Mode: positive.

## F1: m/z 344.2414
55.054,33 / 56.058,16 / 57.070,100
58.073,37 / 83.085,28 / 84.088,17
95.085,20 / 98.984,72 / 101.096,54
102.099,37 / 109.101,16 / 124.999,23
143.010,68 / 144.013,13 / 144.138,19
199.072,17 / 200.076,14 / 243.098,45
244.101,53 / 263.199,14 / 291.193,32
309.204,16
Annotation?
Ion C18H34NO5+, likely [M+NH4]+ of C18H30O5; structure open. Eluted at 468 s.

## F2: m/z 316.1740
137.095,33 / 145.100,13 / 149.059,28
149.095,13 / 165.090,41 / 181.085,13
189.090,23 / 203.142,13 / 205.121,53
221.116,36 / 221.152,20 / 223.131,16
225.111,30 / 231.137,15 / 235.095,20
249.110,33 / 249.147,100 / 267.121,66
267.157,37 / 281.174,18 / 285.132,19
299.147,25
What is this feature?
Ion formula C15H26NO6+; adduct and structure open. Estimated probability 1.00. Eluted at 471 s.
Annotated peaks: 137.095 C9H13O+; 145.100 C11H13+; 149.059 C9H9O2+; 149.095 C10H13O+; 165.090 C10H13O2+; 181.085 C10H13O3+; 189.090 C12H13O2+; 203.142 C14H19O+; 205.121 C13H17O2+; 221.116 C13H17O3+ (C2H9NO3 lost); 221.152 C14H21O2+ (CH5NO4 lost); 223.131 C13H19O3+ (C2H7NO3 lost); 225.111 C12H17O4+ (C3H9NO2 lost); 235.095 C13H15O4+ (C2H11NO2 lost); 249.110 C14H17O4+ (CH9NO2 lost); 267.121 C14H19O5+ (CH7NO lost); 285.132 C14H21O6+ (CH5N lost); 299.147 C15H23O6+ (NH3 lost)

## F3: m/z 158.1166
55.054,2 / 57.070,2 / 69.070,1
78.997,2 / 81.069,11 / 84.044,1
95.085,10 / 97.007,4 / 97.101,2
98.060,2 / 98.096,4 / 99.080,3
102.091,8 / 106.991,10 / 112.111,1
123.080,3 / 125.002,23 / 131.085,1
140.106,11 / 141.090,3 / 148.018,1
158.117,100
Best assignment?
Ion formula C8H16NO2+; adduct and structure open. Estimated probability 0.92. Eluted at 491 s.
Annotated peaks: 55.054 C4H7+; 57.070 C4H9+; 69.070 C5H9+ (C3H7NO2 lost); 81.069 C6H9+ (C2H7NO2 lost); 84.044 C4H6NO+ (C4H10O lost); 95.085 C7H11+ (CH5NO2 lost); 97.101 C7H13+ (CH3NO2 lost); 98.060 C5H8NO+ (C3H8O lost); 98.096 C6H12N+ (C2H4O2 lost); 99.080 C6H11O+ (C2H5NO lost); 102.091 C5H12NO+ (C3H4O lost); 112.111 C7H14N+ (CH2O2 lost); 123.080 C8H11O+ (H2O + NH3 lost); 140.106 C8H14NO+ (H2O lost); 141.090 C8H13O2+ (NH3 lost); 158.117 C8H16NO2+ (precursor)

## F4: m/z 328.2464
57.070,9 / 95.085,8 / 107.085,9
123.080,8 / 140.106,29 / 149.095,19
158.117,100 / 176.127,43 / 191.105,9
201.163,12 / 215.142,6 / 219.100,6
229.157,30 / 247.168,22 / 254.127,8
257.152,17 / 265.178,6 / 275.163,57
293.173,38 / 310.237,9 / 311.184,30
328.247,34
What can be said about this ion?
Likely CC(C)CC1NC(=O)CCCCCCCC(C)OC(=O)CC1O or a close isomer (C18H33NO4, [M+H]+). Estimated probability 0.73. Eluted at 501 s.
Annotated peaks: 57.070 C4H9+; 95.085 C7H11+; 107.085 C8H11+; 123.080 C8H11O+; 140.106 C8H14NO+; 149.095 C10H13O+; 158.117 C8H16NO2+; 176.127 C8H18NO3+; 201.163 C15H21+; 215.142 C15H19O+; 229.157 C16H21O+ (C2H13NO3 lost); 247.168 C16H23O2+ (C2H11NO2 lost); 265.178 C16H25O3+ (C2H9NO lost); 310.237 C18H32NO3+ (H2O lost); 328.247 C18H34NO4+ (precursor)

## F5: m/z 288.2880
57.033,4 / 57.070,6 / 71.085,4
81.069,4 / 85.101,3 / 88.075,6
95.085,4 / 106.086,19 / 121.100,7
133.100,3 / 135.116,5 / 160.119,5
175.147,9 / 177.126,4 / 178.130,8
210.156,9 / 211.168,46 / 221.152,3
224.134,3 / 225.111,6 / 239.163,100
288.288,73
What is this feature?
Ion C17H38NO2+, likely [M+NH4]+ of C17H34O2; structure open. Much of the strong signal is not assigned to this ion. Eluted at 510 s.

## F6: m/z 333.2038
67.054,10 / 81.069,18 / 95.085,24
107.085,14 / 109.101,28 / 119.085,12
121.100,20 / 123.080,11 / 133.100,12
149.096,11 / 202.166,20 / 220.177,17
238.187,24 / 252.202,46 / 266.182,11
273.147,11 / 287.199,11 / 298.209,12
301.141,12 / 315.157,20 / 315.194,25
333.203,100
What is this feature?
Ion formula probably C20H29O4+. Estimated probability 0.81. Eluted at 527 s.
Annotated peaks: 67.054 C5H7+; 81.069 C6H9+; 95.085 C7H11+; 107.085 C8H11+; 109.101 C8H13+; 119.085 C9H11+; 123.080 C8H11O+; 133.100 C10H13+; 149.096 C10H13O+; 273.147 C17H21O3+ (C3H8O lost); 287.199 C19H27O2+ (CH2O2 lost); 315.194 C20H27O3+ (H2O lost); 333.203 C20H29O4+ (precursor)

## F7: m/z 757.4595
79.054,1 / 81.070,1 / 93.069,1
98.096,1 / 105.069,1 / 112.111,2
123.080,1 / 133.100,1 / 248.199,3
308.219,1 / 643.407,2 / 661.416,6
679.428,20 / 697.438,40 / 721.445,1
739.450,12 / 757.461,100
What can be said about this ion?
Ion C42H65N2O10+, likely [M+H]+ of C42H64N2O10; structure open. Estimated probability 0.73. Eluted at 527 s.
Annotated peaks: 112.111 C7H14N+; 248.199 C16H26NO+; 643.407 C40H55N2O5+; 661.416 C40H57N2O6+ (C2H8O4 lost); 679.428 C40H59N2O7+ (C2H6O3 lost); 697.438 C40H61N2O8+ (C2H4O2 lost); 739.450 C42H63N2O9+ (H2O lost); 757.461 C42H65N2O10+ (precursor)
Candidates for C42H64N2O10 [M+H]+, with the chance of each: CNCCNCC1(O)C2OC(=O)C=C2C2C(CC3(O)C2(C)CCC2C3(O)CC3CC(C(C)C4CCCC4)CCC4C(O)CCC2(C=O)C34OC(C)=O)C1O (in silico), p=5%; CNCCNCC1(O)C2OC(=O)C=C2C2C(CC3(OC(C)=O)C2(C)CCC2C3(O)CC3CC(C(C)C4CCCC4)CCC4C(O)CCC2(C=O)C34O)C1O (in silico), p=3%; CNCCNCC1(O)C2OC(=O)C=C2C2C(CC3(O)C2(C)CCC2C3(O)CC3CC(C(C)C4CCCC4)CCC4C(OC(C)=O)CCC2(C=O)C34O)C1O (in silico), p=3%; other, p=89%

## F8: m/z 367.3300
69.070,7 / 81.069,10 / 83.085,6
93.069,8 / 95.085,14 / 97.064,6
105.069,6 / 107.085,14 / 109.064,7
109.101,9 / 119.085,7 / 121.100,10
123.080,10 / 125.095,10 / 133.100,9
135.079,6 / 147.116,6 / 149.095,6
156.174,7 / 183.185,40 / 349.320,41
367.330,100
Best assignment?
Ion formula probably C22H43N2O2+. The call may need more than this one scan. Estimated probability 0.72. Eluted at 528 s.
Annotated peaks: 69.070 C5H9+; 81.069 C6H9+; 83.085 C6H11+; 93.069 C7H9+; 95.085 C7H11+; 97.064 C6H9O+; 105.069 C8H9+; 107.085 C8H11+; 109.064 C7H9O+; 109.101 C8H13+; 119.085 C9H11+; 123.080 C8H11O+; 125.095 C8H13O+; 133.100 C10H13+; 135.079 C9H11O+; 147.116 C11H15+; 149.095 C10H13O+; 156.174 C10H22N+; 183.185 C11H23N2+; 349.320 C22H41N2O+ (H2O lost); 367.330 C22H43N2O2+ (precursor)

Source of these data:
Source given for the study: environmental samples
Study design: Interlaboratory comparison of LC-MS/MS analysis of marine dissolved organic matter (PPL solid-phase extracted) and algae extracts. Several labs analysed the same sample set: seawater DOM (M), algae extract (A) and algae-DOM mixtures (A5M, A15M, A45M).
Method: laboratory 30
Extract: PPL solid-phase extraction
Material: algae extract 45% in marine DOM
Study: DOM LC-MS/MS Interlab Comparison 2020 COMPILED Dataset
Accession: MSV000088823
